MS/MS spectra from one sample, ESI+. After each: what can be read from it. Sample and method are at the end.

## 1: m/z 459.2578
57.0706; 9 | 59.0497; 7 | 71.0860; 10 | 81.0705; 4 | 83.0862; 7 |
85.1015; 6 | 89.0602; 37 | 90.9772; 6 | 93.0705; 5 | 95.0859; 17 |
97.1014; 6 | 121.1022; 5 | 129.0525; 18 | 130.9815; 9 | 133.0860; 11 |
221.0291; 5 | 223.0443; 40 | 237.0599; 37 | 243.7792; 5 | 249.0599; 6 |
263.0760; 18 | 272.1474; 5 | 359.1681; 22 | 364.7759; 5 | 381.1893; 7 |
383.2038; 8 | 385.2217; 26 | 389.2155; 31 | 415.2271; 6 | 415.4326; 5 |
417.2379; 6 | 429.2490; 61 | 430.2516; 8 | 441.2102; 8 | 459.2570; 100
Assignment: Neutral losses: CH2O to 429.2490. Fragments with one fitting formula: 133.0860 C6H13O3+, 97.1014 C7H13+, 95.0859 C7H11+, 93.0705 C7H9+, 89.0602 C4H9O2+, 85.1015 C6H13+, 83.0862 C6H11+, 81.0705 C6H9+, 71.0860 C5H11+, 59.0497 C3H7O+. Often a marker: 133.0860 (polyethylene glycol unit), 89.0602 (polyethylene glycol unit); isomers are possible. Formula: undetermined. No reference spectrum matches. RT = 31.7 min

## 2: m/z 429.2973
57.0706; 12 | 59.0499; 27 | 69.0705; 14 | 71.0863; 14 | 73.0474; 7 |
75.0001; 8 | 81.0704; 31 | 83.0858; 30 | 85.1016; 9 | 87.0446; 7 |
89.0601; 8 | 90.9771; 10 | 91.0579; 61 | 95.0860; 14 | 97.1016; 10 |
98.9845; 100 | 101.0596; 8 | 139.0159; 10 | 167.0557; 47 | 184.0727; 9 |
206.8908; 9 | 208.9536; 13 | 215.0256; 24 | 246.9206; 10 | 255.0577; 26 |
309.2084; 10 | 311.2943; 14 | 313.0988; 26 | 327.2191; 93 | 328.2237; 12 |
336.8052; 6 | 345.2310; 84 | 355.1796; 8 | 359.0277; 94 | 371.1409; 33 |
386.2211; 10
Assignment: Fragments with one fitting formula: 101.0596 C5H9O2+, 97.1016 C7H13+, 95.0860 C7H11+, 89.0601 C4H9O2+, 87.0446 C4H7O2+, 85.1016 C6H13+, 83.0858 C6H11+, 81.0704 C6H9+, 71.0863 C5H11+, 69.0705 C5H9+. Formula: undetermined. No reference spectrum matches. RT = 31.8 min

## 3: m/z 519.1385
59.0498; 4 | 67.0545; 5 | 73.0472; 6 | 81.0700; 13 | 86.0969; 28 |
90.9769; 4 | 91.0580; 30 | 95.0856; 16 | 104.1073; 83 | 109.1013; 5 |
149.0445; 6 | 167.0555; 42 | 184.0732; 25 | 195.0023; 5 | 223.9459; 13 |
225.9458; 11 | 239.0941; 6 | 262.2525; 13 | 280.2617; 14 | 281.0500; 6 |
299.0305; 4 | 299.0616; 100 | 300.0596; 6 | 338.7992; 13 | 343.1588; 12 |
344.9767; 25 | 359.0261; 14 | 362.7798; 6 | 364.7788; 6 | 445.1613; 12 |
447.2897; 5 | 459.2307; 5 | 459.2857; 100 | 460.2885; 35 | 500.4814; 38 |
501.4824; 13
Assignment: Likely metal adduct ion. RT = 31.7 min

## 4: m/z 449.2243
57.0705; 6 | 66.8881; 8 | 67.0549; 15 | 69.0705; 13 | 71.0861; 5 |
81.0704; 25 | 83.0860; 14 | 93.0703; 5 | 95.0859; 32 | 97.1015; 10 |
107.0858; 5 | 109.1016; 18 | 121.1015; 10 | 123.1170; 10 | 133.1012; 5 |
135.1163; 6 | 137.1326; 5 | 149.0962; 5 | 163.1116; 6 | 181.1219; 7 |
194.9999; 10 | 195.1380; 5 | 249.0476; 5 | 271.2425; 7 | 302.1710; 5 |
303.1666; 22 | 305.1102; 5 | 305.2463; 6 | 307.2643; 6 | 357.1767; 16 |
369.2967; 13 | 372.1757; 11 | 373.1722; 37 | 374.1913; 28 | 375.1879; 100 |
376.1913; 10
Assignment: Neutral losses: C6H10O4 to 303.1666. Fragments with one fitting formula: 137.1326 C10H17+, 133.1012 C10H13+, 123.1170 C9H15+, 121.1015 C9H13+, 109.1016 C8H13+, 107.0858 C8H11+, 97.1015 C7H13+, 95.0859 C7H11+, 83.0860 C6H11+, 81.0704 C6H9+, 69.0705 C5H9+, 67.0549 C5H7+, 57.0705 C4H9+. Ranked ion formulas (unconfirmed): C18H33N4O9+, score 0.13. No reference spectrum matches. RT = 31.7 min

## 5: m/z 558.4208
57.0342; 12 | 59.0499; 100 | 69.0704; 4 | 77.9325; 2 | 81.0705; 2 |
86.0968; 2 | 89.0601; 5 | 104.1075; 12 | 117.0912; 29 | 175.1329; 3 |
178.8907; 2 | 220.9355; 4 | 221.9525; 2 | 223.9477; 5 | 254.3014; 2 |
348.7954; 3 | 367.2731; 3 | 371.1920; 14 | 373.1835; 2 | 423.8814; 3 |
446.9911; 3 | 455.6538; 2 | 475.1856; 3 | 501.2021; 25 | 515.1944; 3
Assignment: [M+NH4]+ of C27H56O10; best candidate, uncertain: PPG (9), CC(O)COC(C)COC(C)COC(C)COC(C)COC(C)COC(C)COC(C)COC(C)CO. RT = 31.7 min.
Possible structures for C27H56O10 [M+NH4]+ (probability): PPG (9), CC(O)COC(C)COC(C)COC(C)COC(C)COC(C)COC(C)COC(C)COC(C)CO: 55%; not listed: 45%
Peak formulas, by exact mass: m/z 57.0342 C3H5O+; m/z 59.0499 C3H7O+; m/z 89.0601 C4H9O2+; m/z 117.0912 C6H13O2+

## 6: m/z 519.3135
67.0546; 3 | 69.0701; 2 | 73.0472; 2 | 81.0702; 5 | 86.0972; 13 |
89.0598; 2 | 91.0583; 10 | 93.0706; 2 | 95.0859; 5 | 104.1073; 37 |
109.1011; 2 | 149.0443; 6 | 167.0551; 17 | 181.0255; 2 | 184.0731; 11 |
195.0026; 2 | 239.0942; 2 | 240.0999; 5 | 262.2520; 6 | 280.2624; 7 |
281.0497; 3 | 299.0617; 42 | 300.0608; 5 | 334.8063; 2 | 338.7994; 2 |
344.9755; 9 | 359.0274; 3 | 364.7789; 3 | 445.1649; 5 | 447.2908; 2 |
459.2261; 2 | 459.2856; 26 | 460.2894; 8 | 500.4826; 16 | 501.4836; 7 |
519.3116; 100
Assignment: Likely siloxane background ion. A better scan would help confirm this. RT = 31.9 min

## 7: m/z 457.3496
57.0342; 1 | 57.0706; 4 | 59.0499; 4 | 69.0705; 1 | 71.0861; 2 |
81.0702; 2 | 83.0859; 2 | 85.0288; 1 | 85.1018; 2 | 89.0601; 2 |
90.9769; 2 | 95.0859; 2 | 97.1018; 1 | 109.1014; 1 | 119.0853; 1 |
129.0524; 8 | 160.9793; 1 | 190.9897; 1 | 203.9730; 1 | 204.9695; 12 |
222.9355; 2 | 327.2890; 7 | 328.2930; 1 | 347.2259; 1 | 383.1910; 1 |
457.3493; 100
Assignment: Best ion formula, uncertain: C24H50NaO6+. RT = 31.9 min.
Peak formulas, by exact mass: m/z 57.0342 C3H5O+; m/z 57.0706 C4H9+; m/z 59.0499 C3H7O+; m/z 69.0705 C5H9+; m/z 71.0861 C5H11+; m/z 81.0702 C6H9+; m/z 83.0859 C6H11+; m/z 85.0288 C4H5O2+; m/z 85.1018 C6H13+; m/z 95.0859 C7H11+; m/z 97.1018 C7H13+; m/z 109.1014 C8H13+; m/z 119.0853 C9H11+; m/z 129.0524 C4H10NaO3+; m/z 457.3493 precursor

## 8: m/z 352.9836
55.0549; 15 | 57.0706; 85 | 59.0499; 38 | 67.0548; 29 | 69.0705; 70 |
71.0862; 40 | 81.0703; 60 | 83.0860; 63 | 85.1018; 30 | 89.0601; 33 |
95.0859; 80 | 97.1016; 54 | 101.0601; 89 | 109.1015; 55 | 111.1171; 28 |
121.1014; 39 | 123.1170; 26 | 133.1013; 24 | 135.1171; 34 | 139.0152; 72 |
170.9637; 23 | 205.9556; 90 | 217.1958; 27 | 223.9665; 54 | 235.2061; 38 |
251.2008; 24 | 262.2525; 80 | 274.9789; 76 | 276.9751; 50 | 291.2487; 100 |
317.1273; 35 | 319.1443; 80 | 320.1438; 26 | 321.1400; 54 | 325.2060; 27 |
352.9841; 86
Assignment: Fragments with one fitting formula: 135.1171 C10H15+, 133.1013 C10H13+, 123.1170 C9H15+, 121.1014 C9H13+, 111.1171 C8H15+, 109.1015 C8H13+, 101.0601 C5H9O2+, 97.1016 C7H13+, 95.0859 C7H11+, 89.0601 C4H9O2+, 85.1018 C6H13+, 83.0860 C6H11+, 81.0703 C6H9+, 71.0862 C5H11+, 69.0705 C5H9+, 67.0548 C5H7+, 59.0499 C3H7O+, 55.0549 C4H7+. Often a marker: 89.0601 (polyethylene glycol unit); isomers are possible. Formula: undetermined. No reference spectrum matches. RT = 31.7 min

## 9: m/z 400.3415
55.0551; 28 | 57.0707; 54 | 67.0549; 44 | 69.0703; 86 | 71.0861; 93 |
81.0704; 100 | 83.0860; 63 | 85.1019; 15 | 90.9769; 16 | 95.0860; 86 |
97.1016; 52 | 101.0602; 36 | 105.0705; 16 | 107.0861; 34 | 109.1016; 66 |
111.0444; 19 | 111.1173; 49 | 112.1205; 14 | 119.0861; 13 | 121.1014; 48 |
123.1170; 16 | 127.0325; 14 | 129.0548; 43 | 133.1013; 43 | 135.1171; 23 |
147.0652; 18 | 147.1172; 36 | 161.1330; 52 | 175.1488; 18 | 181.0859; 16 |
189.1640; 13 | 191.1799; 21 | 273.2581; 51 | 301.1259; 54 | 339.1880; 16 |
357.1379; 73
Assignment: Likely formula C23H42O4 ([M+NH4]+, ion C23H46NO4+). RT = 31.6 min.
Peak formulas, by exact mass: m/z 55.0551 C4H7+; m/z 57.0707 C4H9+; m/z 67.0549 C5H7+; m/z 69.0703 C5H9+; m/z 71.0861 C5H11+; m/z 81.0704 C6H9+; m/z 83.0860 C6H11+; m/z 85.1019 C6H13+; m/z 95.0860 C7H11+; m/z 97.1016 C7H13+; m/z 101.0602 C5H9O2+; m/z 105.0705 C8H9+; m/z 107.0861 C8H11+; m/z 109.1016 C8H13+; m/z 111.0444 C6H7O2+; m/z 111.1173 C8H15+; m/z 119.0861 C9H11+; m/z 121.1014 C9H13+; m/z 123.1170 C9H15+; m/z 129.0548 C6H9O3+; m/z 133.1013 C10H13+; m/z 135.1171 C10H15+; m/z 147.0652 C6H11O4+; m/z 147.1172 C11H15+; m/z 161.1330 C12H17+; m/z 175.1488 C13H19+; m/z 181.0859 C10H13O3+; m/z 189.1640 C14H21+; m/z 191.1799 C14H23+; m/z 273.2581 C20H33+

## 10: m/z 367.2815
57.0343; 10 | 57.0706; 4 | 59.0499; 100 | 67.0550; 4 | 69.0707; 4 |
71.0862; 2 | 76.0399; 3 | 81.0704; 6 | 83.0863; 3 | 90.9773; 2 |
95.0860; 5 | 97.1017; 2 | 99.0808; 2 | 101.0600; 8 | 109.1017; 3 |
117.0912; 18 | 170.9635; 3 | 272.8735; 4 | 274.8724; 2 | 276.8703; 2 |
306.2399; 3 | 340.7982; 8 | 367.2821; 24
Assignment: Likely formula C20H40O4 ([M+Na]+, ion C20H40NaO4+). RT = 31.8 min.
Peak formulas, by exact mass: m/z 57.0343 C3H5O+; m/z 59.0499 C3H7O+; m/z 81.0704 C6H9+; m/z 95.0860 C7H11+; m/z 101.0600 C5H9O2+; m/z 117.0912 C6H13O2+; m/z 367.2821 precursor

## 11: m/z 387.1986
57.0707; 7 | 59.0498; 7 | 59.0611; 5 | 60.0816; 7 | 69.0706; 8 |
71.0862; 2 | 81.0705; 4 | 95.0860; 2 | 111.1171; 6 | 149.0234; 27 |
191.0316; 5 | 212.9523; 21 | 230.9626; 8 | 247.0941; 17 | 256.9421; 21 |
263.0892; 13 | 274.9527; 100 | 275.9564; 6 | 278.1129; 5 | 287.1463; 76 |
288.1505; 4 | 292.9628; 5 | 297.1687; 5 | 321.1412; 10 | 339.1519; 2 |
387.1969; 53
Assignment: Fragments with one fitting formula: 111.1171 C8H15+, 69.0706 C5H9+, 59.0498 C3H7O+. Formula: undetermined. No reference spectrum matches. RT = 31.8 min

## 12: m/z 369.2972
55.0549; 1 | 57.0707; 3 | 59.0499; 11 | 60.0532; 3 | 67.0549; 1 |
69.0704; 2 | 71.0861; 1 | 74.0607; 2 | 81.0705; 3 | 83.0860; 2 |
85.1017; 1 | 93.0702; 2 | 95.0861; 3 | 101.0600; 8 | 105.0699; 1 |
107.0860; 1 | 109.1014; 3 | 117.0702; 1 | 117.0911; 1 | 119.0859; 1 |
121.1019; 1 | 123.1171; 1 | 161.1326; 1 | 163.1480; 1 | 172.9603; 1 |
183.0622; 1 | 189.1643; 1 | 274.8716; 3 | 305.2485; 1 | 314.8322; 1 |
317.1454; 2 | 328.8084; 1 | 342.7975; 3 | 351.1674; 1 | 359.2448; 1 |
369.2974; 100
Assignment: Fragments with one fitting formula: 163.1480 C12H19+, 161.1326 C12H17+, 123.1171 C9H15+, 121.1019 C9H13+, 119.0859 C9H11+, 117.0911 C6H13O2+, 117.0702 C9H9+, 109.1014 C8H13+, 107.0860 C8H11+, 105.0699 C8H9+, 101.0600 C5H9O2+, 95.0861 C7H11+, 93.0702 C7H9+, 85.1017 C6H13+, 83.0860 C6H11+, 81.0705 C6H9+, 74.0607 C3H8NO+, 71.0861 C5H11+, 69.0704 C5H9+, 67.0549 C5H7+, 59.0499 C3H7O+, 55.0549 C4H7+. Formula: undetermined. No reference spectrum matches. RT = 31.7 min

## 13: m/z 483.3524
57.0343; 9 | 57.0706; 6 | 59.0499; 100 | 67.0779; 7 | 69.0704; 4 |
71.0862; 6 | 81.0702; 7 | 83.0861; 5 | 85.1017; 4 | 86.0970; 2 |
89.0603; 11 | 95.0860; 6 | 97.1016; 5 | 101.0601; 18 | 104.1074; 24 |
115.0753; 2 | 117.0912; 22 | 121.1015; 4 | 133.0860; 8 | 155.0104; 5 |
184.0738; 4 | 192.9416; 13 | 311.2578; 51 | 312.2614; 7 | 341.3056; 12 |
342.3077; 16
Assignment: Likely PPG (8), CC(O)COC(C)COC(C)COC(C)COC(C)COC(C)COC(C)COC(C)CO or a close isomer (C24H50O9, [M+H]+). Likely class: Organooxygen compounds. RT = 31.8 min.
Possible structures for C24H50O9 [M+H]+ (probability): PPG (8), CC(O)COC(C)COC(C)COC(C)COC(C)COC(C)COC(C)COC(C)CO: 21%; CC(O)COC(C)COC(C)COC(C)COCC(C)OCC(C)OCC(C)OCC(C)O: 13%; not listed: 66%
Peak formulas, by exact mass: m/z 57.0343 C3H5O+; m/z 57.0706 C4H9+; m/z 59.0499 C3H7O+; m/z 69.0704 C5H9+; m/z 71.0862 C5H11+; m/z 81.0702 C6H9+; m/z 83.0861 C6H11+; m/z 85.1017 C6H13+; m/z 89.0603 C4H9O2+; m/z 95.0860 C7H11+; m/z 97.1016 C7H13+; m/z 101.0601 C5H9O2+; m/z 117.0912 C6H13O2+; m/z 121.1015 C9H13+; m/z 133.0860 C6H13O3+; m/z 341.3056 C21H41O3+

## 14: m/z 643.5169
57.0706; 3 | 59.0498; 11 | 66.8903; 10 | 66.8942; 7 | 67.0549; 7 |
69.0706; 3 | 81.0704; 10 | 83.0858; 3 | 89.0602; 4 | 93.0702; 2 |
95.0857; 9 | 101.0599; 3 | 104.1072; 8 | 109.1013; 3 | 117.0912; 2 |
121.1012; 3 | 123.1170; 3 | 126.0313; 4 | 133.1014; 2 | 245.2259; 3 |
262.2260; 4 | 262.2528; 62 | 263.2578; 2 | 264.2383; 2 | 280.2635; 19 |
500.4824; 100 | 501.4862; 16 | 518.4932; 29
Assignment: Tentatively CCCCCCCCCC=CCCC=CC(O)C(COP(=O)(O)CCN)NC(=O)CCCCCCCCCCCCCCC or a related isomer (C36H71N2O5P, [M+H]+). RT = 31.6 min.
Possible structures for C36H71N2O5P [M+H]+ (probability): CCCCCCCCCC=CCCC=CC(O)C(COP(=O)(O)CCN)NC(=O)CCCCCCCCCCCCCCC: 37%; not listed: 63%
Peak formulas, by exact mass: m/z 59.0498 C3H7O+; m/z 67.0549 C5H7+; m/z 81.0704 C6H9+; m/z 95.0857 C7H11+; m/z 104.1072 C5H14NO+; m/z 262.2528 C18H32N+; m/z 280.2635 C18H34NO+; m/z 500.4824 C34H62NO+; m/z 518.4932 C34H64NO2+

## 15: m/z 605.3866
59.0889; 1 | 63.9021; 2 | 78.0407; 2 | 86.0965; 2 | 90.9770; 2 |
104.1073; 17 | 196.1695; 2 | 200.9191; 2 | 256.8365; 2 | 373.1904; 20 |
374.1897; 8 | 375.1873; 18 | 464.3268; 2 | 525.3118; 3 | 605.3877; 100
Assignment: Fragments with one fitting formula: 104.1073 C5H14NO+, 86.0965 C5H12N+. Often a marker: 104.1073 (choline); isomers are possible. Formula: undetermined. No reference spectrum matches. RT = 31.9 min

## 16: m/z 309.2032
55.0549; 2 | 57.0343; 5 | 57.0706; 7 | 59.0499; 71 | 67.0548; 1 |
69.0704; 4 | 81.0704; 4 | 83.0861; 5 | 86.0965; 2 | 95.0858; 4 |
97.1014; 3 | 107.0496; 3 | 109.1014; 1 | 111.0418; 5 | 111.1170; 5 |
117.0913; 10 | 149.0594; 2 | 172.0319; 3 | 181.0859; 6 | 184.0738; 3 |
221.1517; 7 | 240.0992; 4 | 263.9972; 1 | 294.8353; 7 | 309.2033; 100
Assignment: Likely formula C16H30O4 ([M+Na]+, ion C16H30NaO4+). RT = 31.7 min.
Possible structures for C16H30O4 [M+Na]+ (probability): 3-butanoyloxydodecanoic acid, CCCCCCCCCC(CC(=O)O)OC(=O)CCC: 16%; CCCCCCCCCCC(OC(=O)CCC)C(=O)O (in silico): 3%; not listed: 81%
Peak formulas, by exact mass: m/z 57.0343 C3H5O+; m/z 57.0706 C4H9+; m/z 59.0499 C3H7O+; m/z 69.0704 C5H9+; m/z 81.0704 C6H9+; m/z 83.0861 C6H11+; m/z 95.0858 C7H11+; m/z 97.1014 C7H13+; m/z 107.0496 C7H7O+; m/z 111.0418 C4H8NaO2+; m/z 111.1170 C8H15+; m/z 117.0913 C6H13O2+; m/z 221.1517 C12H22NaO2+ (C4H8O2 lost); m/z 309.2033 precursor

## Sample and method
Organism: Bathymodiolus puteoserpentis
Instrument: Q Exactive
Preparation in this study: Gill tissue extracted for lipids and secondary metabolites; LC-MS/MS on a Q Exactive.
Material: gill tissue
Data set: Bathymodiolus comp
Repository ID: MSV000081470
